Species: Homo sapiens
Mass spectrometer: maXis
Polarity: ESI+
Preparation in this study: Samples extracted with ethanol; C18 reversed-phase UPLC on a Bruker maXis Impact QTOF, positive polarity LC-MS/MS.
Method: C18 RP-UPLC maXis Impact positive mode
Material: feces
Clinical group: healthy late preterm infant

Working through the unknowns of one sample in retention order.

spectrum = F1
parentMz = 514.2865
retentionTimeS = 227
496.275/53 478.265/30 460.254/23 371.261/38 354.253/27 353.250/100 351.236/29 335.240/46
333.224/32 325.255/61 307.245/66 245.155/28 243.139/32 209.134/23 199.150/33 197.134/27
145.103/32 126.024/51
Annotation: Tentatively CC(CCC(=O)NCCS(=O)(=O)O)C1CCC2C3C(O)CC4CC(O)CCC4(C)C3CC(=O)C12C or a related isomer (C26H43NO7S, [M+H]+).
Structure candidates for C26H43NO7S [M+H]+, most likely first: CC(CCC(=O)NCCS(=O)(=O)O)C1CCC2C3C(O)CC4CC(O)CCC4(C)C3CC(=O)C12C 0.42; something else 0.58
Fragment ions: 496.275: C26H42NO6S+ loss of H2O; 478.265: C26H40NO5S+ loss of 2 H2O; 460.254: C26H38NO4S+ loss of 3 H2O; 245.155: C16H21O2+; 243.139: C16H19O2+; 209.134: C16H17+; 199.150: C15H19+; 197.134: C15H17+; 145.103: C11H13+; 126.024: C2H8NO3S+

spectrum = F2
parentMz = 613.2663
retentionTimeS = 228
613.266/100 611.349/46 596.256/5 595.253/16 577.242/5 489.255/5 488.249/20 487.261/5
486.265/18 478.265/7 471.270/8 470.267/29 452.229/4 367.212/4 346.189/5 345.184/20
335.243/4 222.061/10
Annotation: Neutral losses: H2O to 595.253, 2 H2O to 577.242. No confident formula. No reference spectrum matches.

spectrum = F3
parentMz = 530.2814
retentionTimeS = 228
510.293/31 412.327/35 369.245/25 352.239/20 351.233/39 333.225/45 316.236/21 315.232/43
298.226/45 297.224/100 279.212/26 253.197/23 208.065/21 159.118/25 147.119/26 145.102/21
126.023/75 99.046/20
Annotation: Composition C26H44NO8S+; not identified further. This scan alone may not settle the call.
Fragment ions: 352.239: C16H34NO7+; 351.233: C24H31O2+; 315.232: C21H31O2+; 279.212: C21H27+; 253.197: C19H25+; 208.065: C7H14NO4S+; 159.118: C12H15+; 147.119: C11H15+; 145.102: C11H13+; 126.023: C2H8NO3S+; 99.046: C5H7O2+
